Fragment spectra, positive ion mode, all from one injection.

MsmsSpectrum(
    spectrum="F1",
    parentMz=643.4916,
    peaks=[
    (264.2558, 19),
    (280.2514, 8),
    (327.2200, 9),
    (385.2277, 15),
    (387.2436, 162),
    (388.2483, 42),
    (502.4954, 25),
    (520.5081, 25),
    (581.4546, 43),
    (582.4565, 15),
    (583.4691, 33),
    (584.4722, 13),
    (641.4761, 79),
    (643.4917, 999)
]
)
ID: Ion formula probably C38H68NaO6+. Eluted at 608 s.

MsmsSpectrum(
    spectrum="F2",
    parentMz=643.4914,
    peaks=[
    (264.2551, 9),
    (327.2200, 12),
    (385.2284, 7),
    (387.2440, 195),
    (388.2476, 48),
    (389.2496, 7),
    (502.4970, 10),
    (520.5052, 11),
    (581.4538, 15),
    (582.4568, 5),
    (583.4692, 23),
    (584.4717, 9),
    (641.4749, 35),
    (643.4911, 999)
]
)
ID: Fragment formulas: 583.4692 C36H64NaO4+, 581.4538 C36H62NaO4+. Ion formula probably C38H68NaO6+. Eluted at 609 s.

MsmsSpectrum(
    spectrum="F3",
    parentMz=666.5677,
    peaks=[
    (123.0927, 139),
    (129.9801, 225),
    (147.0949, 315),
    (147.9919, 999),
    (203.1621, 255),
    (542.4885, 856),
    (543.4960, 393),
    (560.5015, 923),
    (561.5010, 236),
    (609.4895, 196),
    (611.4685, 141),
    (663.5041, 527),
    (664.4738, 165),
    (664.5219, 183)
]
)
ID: No annotation. Eluted at 610 s.

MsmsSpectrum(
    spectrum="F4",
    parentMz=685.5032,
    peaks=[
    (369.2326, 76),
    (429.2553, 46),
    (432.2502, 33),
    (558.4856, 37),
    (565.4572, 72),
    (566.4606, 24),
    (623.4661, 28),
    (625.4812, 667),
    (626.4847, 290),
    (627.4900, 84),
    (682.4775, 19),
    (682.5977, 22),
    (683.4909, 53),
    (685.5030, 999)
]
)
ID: Likely formula C40H70O7 ([M+Na]+, ion C40H70NaO7+). Eluted at 614 s.

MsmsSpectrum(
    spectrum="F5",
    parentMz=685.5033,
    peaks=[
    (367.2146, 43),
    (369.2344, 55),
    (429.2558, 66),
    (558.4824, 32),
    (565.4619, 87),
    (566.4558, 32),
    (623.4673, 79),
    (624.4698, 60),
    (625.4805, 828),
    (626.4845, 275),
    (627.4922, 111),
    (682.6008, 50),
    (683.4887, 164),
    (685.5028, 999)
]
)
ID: Likely formula C40H70O7 ([M+Na]+, ion C40H70NaO7+). Eluted at 616 s.

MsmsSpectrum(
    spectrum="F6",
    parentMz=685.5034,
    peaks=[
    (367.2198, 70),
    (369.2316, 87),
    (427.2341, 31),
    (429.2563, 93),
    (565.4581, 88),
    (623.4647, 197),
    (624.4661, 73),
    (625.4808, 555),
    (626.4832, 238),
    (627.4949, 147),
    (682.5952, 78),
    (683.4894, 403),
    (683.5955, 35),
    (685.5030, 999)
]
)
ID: Peaks explained: 627.4949 C38H68NaO5+, 565.4581 C36H62NaO3+. Likely formula C40H70O7 ([M+Na]+, ion C40H70NaO7+). Eluted at 618 s.

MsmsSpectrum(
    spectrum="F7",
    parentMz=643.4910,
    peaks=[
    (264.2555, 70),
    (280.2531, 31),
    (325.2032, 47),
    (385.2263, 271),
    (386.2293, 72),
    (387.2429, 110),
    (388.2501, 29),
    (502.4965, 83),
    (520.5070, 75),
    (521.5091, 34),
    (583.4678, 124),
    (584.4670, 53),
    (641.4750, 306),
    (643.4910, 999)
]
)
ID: Ion formula probably C38H68NaO6+. This scan alone may not settle the call. Eluted at 621 s.

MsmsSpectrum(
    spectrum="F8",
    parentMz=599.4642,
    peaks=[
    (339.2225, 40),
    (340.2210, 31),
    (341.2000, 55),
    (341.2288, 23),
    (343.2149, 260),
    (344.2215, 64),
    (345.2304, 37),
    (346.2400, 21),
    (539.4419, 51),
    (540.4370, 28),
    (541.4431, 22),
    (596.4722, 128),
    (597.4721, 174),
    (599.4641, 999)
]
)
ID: Mass differences fit C2H4O2 to 539.4419. Eluted at 623 s.

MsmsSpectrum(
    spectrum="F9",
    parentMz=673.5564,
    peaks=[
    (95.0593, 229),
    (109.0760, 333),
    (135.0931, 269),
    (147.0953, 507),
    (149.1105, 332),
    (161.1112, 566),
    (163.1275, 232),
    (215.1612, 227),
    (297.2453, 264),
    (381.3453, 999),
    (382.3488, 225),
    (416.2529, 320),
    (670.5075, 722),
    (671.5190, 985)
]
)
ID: Small ions: 109.0760 C6H9N2+. Eluted at 625 s.

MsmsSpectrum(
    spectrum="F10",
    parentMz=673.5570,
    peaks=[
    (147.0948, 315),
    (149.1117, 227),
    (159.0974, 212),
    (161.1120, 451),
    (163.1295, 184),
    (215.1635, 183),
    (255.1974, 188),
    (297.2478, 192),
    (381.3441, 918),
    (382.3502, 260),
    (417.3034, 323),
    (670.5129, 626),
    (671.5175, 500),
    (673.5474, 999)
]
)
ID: Unknown. Eluted at 627 s.

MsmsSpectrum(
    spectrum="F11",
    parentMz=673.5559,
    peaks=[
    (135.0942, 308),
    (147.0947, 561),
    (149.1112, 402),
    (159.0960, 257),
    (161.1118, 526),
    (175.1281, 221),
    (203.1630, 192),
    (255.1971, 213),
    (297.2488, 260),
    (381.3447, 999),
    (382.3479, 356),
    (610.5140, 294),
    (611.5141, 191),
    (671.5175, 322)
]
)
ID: Unknown. Eluted at 629 s.

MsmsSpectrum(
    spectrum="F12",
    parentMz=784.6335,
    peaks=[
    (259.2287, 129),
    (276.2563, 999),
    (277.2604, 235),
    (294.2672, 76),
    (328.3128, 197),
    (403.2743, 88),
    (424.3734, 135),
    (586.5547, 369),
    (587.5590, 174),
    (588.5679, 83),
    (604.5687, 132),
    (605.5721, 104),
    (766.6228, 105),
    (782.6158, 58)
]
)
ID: Mass differences fit H2O to 766.6228, C6H12O6 to 604.5687. Eluted at 633 s.

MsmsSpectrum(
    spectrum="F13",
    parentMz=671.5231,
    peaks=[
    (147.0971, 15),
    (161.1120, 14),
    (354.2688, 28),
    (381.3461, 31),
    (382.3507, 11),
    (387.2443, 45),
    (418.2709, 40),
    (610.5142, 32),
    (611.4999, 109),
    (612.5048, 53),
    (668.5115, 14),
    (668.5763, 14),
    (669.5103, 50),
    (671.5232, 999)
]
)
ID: Mass differences fit C2H4O2 to 611.4999. Eluted at 634 s.

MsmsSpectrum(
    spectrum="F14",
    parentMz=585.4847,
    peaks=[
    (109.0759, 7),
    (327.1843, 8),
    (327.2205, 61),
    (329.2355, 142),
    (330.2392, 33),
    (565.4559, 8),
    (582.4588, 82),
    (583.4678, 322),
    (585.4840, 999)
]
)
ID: Ranked ion formulas (unconfirmed): C33H65N2O6+ 0.34. Eluted at 639 s.

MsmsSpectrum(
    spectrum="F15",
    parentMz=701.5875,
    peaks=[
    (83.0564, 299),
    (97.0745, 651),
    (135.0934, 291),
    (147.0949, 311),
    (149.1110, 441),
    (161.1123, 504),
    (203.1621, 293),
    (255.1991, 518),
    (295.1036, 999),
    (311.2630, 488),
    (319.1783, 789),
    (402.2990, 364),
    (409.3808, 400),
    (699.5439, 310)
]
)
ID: Unknown. Eluted at 640 s.

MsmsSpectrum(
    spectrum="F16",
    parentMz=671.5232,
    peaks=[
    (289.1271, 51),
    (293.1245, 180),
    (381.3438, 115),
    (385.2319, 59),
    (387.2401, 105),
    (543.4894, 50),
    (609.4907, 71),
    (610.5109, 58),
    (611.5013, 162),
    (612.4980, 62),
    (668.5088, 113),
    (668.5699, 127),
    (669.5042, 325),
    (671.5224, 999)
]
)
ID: Mass differences fit C2H4O2 to 611.5013. Eluted at 641 s.

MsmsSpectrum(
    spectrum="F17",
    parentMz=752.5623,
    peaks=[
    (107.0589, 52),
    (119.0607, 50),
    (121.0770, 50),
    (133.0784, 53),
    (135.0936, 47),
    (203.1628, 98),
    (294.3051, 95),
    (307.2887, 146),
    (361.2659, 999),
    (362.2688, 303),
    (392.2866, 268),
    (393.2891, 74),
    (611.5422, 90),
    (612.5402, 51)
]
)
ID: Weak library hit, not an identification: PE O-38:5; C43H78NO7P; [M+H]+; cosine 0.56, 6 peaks. Small ions: 119.0607 C7H7N2+. Eluted at 649 s.

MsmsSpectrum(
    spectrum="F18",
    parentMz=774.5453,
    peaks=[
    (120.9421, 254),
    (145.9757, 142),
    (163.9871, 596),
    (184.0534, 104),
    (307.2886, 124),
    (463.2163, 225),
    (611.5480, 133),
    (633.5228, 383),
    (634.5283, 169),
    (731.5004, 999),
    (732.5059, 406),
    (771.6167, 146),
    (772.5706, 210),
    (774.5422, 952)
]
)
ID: Ion formula probably C45H77NO7P+. This scan alone may not settle the call. Eluted at 657 s.

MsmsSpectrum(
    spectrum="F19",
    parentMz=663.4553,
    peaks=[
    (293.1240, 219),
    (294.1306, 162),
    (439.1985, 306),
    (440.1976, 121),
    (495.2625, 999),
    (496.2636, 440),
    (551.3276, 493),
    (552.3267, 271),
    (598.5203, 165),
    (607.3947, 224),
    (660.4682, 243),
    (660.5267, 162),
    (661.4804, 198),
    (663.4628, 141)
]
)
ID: The ion is C42H64O4P+. This scan alone may not settle the call. Much of the strong signal is not assigned to this ion. Eluted at 664 s.

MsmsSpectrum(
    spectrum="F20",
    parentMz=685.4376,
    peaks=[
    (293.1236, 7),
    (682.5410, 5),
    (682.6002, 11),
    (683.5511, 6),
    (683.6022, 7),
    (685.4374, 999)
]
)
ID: The ion is C42H63NaO4P+. This ion alone may not settle the call. Eluted at 665 s.

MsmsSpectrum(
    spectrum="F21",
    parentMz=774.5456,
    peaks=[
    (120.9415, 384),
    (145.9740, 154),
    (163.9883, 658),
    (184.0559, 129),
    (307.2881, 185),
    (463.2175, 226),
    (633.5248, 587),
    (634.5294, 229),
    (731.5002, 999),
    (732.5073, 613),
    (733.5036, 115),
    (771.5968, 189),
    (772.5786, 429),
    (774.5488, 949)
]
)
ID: Mass differences fit C2H8NO4P to 633.5248. Eluted at 668 s.

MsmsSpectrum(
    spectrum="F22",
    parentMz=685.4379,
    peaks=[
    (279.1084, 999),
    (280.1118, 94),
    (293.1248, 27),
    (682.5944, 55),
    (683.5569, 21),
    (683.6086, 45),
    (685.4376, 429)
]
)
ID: Ion formula probably C42H63NaO4P+. This ion alone may not settle the call. Much of the strong signal is not assigned to this ion. Eluted at 674 s.

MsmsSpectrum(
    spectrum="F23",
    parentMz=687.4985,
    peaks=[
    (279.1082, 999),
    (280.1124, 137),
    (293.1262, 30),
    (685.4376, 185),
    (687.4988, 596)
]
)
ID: Ranked ion formulas (unconfirmed): C37H71N2O7S+ 0.23. Eluted at 676 s.

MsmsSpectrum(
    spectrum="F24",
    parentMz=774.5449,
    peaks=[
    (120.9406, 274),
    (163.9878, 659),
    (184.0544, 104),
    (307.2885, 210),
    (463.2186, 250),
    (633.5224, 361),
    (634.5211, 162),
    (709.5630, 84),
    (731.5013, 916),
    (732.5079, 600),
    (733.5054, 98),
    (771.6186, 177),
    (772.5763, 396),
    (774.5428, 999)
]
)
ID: Mass differences fit C2H8NO4P to 633.5224. Eluted at 681 s.

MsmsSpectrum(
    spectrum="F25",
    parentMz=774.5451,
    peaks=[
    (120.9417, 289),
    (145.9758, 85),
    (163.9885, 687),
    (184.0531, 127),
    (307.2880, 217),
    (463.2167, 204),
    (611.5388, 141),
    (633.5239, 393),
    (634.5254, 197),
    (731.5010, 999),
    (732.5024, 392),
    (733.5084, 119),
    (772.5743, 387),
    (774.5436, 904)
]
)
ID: Ion formula probably C43H78NNaO7P+. This ion alone may not settle the call. Eluted at 725 s.

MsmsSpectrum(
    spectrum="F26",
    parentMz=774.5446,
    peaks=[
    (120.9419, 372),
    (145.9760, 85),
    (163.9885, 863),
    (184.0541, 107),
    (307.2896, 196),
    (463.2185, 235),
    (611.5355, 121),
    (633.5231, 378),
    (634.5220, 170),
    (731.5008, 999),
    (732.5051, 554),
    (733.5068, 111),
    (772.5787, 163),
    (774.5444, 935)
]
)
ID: Tentatively the lipid PE O-38:5 (C43H78NO7P, [M+Na]+). This ion alone may not settle the call. Eluted at 727 s.

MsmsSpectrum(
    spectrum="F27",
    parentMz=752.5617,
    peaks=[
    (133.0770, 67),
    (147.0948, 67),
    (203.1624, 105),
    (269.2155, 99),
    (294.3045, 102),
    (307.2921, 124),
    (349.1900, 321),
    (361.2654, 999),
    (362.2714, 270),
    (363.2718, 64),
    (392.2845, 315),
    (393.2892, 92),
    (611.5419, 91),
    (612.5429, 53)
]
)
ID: The ion is C43H79NO7P+. This scan alone may not settle the call. Eluted at 727 s.

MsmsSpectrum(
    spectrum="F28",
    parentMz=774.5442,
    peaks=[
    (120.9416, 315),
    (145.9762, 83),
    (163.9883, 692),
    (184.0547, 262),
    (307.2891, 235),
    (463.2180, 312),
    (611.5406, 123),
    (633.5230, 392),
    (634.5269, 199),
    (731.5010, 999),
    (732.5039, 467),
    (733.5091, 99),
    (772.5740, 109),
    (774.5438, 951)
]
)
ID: Ion formula probably C43H78NNaO7P+. This ion alone may not settle the call. Eluted at 730 s.

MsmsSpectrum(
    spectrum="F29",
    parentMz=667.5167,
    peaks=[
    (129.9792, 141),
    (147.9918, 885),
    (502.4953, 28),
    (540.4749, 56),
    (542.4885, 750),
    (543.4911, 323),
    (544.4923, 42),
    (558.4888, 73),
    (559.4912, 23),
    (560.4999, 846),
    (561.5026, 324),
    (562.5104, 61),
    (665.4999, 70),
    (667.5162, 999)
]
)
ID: Ranked ion formulas (unconfirmed): C36H73N2NaO5P+ 0.30. Eluted at 731 s.

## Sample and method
Organism or sample type: Sarcophyton glaucum
Mass spectrometer: maXis
Study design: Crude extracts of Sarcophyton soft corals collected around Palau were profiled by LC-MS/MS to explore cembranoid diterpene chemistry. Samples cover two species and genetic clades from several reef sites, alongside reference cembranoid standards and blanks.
Sample metadata: strain: S. glaucum clade D; method: C18 reverse phase, ESI positive, maXis; material: soft coral crude extract; setting: Pinchers; extract: dichloromethane-methanol (1:1); latitude and longitude as deposited: 7.34 N, 134.43 E
Title: Sarcophyton coral samples from Palau
